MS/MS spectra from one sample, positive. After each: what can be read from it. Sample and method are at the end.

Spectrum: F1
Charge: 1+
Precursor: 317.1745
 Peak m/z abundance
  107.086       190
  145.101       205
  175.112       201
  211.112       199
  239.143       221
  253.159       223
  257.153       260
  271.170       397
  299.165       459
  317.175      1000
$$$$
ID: C19H25O4+; most likely C19H24O4 as [M+H]+. No structure assigned. RT = 8.4 min.
Peak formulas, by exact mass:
- 317.175: C19H25O4+ (precursor)
- 299.165: C19H23O3+ (H2O lost)
- 271.170: C18H23O2+ (CH2O2 lost)
- 253.159: C18H21O+ (CH2O2 + H2O lost)
- 239.143: C17H19O+ (C2H6O3 lost)
- 211.112: C15H15O+
- 175.112: C12H15O+
- 145.101: C11H13+
- 107.086: C8H11+

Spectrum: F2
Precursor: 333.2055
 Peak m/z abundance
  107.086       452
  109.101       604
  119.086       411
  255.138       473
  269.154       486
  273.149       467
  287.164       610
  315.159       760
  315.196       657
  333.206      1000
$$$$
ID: Composition C20H29O4+; not identified further. RT = 8.4 min.
Peak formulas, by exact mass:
- 333.206: C20H29O4+ (precursor)
- 315.196: C20H27O3+ (H2O lost)
- 287.164: C18H23O3+ (C2H6O lost)
- 273.149: C17H21O3+ (C3H8O lost)
- 269.154: C18H21O2+ (C2H8O2 lost)
- 255.138: C17H19O2+ (C3H10O2 lost)
- 119.086: C9H11+
- 109.101: C8H13+
- 107.086: C8H11+

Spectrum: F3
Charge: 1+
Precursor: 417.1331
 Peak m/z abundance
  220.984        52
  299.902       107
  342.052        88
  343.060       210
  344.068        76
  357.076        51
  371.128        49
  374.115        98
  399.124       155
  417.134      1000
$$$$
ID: C25H21O6+; most likely C25H20O6 as [M+H]+. No structure assigned. RT = 8.5 min.
Peak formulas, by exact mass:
- 417.134: C25H21O6+ (precursor)
- 399.124: C25H19O5+ (H2O lost)
- 374.115: C23H18O5+•
- 371.128: C24H19O4+ (CH2O2 lost)
- 357.076: C22H13O5+ (C3H8O lost)
- 344.068: C21H12O5+•
- 343.060: C21H11O5+ (C4H10O lost)

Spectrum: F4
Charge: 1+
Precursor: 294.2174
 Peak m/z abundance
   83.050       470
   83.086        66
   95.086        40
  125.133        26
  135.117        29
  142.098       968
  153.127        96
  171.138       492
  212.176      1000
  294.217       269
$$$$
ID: C16H28N3O2+; most likely C16H27N3O2 as [M+H]+. No structure assigned. RT = 8.6 min.
Peak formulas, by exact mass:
- 294.217: C16H28N3O2+ (precursor)
- 212.176: C11H22N3O+ (C5H6O lost)
- 171.138: C10H19O2+
- 153.127: C10H17O+
- 142.098: C6H12N3O+
- 95.086: C7H11+
- 83.086: C6H11+
- 83.050: C5H7O+

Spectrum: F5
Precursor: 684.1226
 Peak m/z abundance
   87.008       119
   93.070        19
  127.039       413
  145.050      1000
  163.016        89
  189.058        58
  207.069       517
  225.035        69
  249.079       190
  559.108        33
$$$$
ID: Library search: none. No formula scored well. By mass alone: 127.039 C6H7O3+, 87.008 C3H3O3+. RT = 8.6 min

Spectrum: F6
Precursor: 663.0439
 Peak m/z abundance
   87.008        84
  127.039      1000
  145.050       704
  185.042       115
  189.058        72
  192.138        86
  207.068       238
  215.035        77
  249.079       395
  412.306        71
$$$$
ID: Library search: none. No formula scored well. By mass alone: 127.039 C6H7O3+, 87.008 C3H3O3+. RT = 8.7 min

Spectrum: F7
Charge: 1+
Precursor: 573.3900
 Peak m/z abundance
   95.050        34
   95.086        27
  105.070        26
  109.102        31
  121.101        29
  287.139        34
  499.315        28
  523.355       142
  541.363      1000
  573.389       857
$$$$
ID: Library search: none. Tentative formulas, best first: C33H53N2O6+ (score 0.67, explains 92%). Assuming C33H53N2O6+: fragment formulas: 541.363 C32H49N2O5+, 523.355 C32H47N2O4+. RT = 8.7 min

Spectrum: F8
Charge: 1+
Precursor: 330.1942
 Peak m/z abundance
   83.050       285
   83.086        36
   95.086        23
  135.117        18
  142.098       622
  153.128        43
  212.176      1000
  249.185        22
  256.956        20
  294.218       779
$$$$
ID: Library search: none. No formula scored well. Precursor loses HCl to 294.218. By mass alone: 142.098 C6H12N3O+, 83.050 C5H7O+. RT = 8.8 min

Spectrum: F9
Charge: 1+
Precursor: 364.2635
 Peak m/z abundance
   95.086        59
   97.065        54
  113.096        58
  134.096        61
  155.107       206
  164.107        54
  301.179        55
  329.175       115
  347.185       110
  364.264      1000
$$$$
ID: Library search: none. No formula scored well. By mass alone: 155.107 C9H15O2+, 134.096 C9H12N+, 113.096 C7H13O+, 97.065 C6H9O+, 95.086 C7H11+. RT = 9.1 min

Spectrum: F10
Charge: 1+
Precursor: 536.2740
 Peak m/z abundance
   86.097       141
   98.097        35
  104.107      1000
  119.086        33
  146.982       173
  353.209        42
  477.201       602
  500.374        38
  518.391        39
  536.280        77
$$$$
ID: Tentatively the lipid LPC 18:5 (C26H44NO7P, [M+Na]+). RT = 9.4 min.
Peak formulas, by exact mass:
- 536.280: C26H44NNaO7P+ (precursor)
- 477.201: C23H35NaO7P+ (C3H9N lost)
- 146.982: C2H5NaO4P+
- 104.107: C5H14NO+
- 86.097: C5H12N+

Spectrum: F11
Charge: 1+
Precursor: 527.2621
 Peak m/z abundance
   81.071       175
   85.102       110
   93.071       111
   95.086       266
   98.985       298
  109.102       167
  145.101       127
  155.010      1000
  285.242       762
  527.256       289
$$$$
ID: Likely the lipid LPI 14:0 (C23H45O12P, [M+H-H2O]+). RT = 9.5 min.
Peak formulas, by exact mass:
- 285.242: C17H33O3+
- 155.010: C3H8O5P+
- 145.101: C11H13+
- 109.102: C8H13+
- 98.985: H4O4P+
- 95.086: C7H11+
- 93.071: C7H9+
- 85.102: C6H13+
- 81.071: C6H9+

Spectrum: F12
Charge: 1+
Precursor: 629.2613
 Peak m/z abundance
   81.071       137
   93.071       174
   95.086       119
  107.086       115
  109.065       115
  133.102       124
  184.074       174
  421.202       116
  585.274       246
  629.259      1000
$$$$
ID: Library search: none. Tentative formulas, best first: C34H37N4O8+ (score 0.11, explains 91%). Precursor loses CO2 to 585.274. By mass alone: 133.102 C10H13+, 109.065 C7H9O+, 107.086 C8H11+, 95.086 C7H11+, 93.071 C7H9+, 81.071 C6H9+. RT = 9.5 min

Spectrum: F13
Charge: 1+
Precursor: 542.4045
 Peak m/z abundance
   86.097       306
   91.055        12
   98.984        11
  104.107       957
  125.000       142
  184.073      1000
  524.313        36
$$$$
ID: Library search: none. No formula scored well. By mass alone: 104.107 C5H14NO+, 86.097 C5H12N+. Possible markers: 104.107 (choline). RT = 9.8 min

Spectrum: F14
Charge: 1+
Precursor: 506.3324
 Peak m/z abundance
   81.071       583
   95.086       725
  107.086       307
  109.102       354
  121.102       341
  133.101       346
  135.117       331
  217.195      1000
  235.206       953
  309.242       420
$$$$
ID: Tentative composition C25H48NO9+. RT = 9.9 min.
Peak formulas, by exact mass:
- 309.242: C19H33O3+
- 235.206: C16H27O+
- 217.195: C16H25+
- 135.117: C10H15+
- 133.101: C10H13+
- 121.102: C9H13+
- 109.102: C8H13+
- 107.086: C8H11+
- 95.086: C7H11+
- 81.071: C6H9+

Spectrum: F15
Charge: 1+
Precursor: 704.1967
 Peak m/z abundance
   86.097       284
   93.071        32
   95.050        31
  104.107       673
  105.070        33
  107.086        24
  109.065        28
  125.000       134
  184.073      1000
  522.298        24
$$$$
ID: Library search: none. No formula scored well. By mass alone: 104.107 C5H14NO+, 86.097 C5H12N+. Possible markers: 104.107 (choline). RT = 10.0 min

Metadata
Source given for the study: environmental samples
Mass spectrometer: Q Exactive
Material: seawater dissolved organic matter
Extract: solid-phase extraction, PPL cartridge
Setting: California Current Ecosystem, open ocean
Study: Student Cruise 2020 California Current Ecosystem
Tags: DOM, Ocean, CCE
